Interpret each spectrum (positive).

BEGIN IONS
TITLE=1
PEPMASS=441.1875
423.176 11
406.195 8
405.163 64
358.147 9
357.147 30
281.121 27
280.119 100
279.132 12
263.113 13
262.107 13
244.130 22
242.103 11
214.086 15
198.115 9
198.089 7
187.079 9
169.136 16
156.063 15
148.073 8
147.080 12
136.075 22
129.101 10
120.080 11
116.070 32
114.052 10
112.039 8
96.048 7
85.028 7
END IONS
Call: Likely formula C20H28N2O9 ([M+H]+, ion C20H29N2O9+). Likely class: Carboxylic acids and derivatives. A better scan would help confirm this. tR 1.4 min.
Assigned peaks: 423.176 = C20H27N2O8+ (H2O lost); 280.119 = C14H18NO5+ (C6H11NO4 lost); 279.132 = C14H19N2O4+ (C6H10O5 lost); 263.113 = C11H19O7+ (C9H10N2O2 lost); 262.107 = C14H16NO4+ (C6H13NO5 lost); 242.103 = C11H16NO5+ (C9H13NO4 lost); 214.086 = C13H12NO2+; 147.080 = C10H11O+; 136.075 = C8H10NO+; 120.080 = C8H10N+; 116.070 = C5H10NO2+; 112.039 = C5H6NO2+; 85.028 = C4H5O2+
Candidates for C20H28N2O9 [M+H]+, with the chance of each: O=C(CNC(Cc1ccc(O)cc1)C(=O)N1CCCC1C(=O)O)C(O)C(O)C(O)CO (in silico), p=6%; O=C(O)C1CCCN1C(=O)C(Cc1ccc(O)cc1)NCC1(O)OC(CO)C(O)C1O (in silico), p=5%; something else, p=89%

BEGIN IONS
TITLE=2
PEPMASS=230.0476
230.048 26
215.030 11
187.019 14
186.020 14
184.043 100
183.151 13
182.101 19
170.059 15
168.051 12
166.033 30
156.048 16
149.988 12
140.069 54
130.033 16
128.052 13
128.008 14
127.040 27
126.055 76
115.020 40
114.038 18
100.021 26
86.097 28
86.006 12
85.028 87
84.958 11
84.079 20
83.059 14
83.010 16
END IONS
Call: Best ion formula, uncertain: C9H12NO4S+. tR 1.5 min.
Assigned peaks: 230.048 = C9H12NO4S+ precursor; 184.043 = C8H10NO2S+ (CH2O2 lost); 156.048 = C7H10NOS+ (C2H2O3 lost); 130.033 = C5H8NOS+ (C4H4O3 lost); 128.052 = C6H10NS+ (C3H2O4 lost); 127.040 = C6H7O3+ (C3H5NOS lost); 126.055 = C6H8NO2+ (C3H4O2S lost); 114.038 = C5H8NS+ (C4H4O4 lost); 100.021 = C4H6NS+ (C5H6O4 lost); 86.006 = C3H4NS+ (C6H8O4 lost); 85.028 = C4H5O2+ (C5H7NO2S lost)

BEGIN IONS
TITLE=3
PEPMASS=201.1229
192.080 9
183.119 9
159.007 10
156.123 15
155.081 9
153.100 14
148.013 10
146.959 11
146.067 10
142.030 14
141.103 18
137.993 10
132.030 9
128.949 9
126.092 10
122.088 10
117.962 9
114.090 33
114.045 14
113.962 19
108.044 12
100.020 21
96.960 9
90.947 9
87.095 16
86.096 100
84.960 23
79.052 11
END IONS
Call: Best ion formula, uncertain: C9H17N2O3+. tR 1.5 min.

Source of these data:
Sample origin: Prevotella amnii
Acquired on: maXis
Material: bacterial culture
Method: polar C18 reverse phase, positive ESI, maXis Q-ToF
Time: 72 h anaerobic incubation
Strain: Prevotella amnii CRIS 21A_A
Extract: methanol
Medium: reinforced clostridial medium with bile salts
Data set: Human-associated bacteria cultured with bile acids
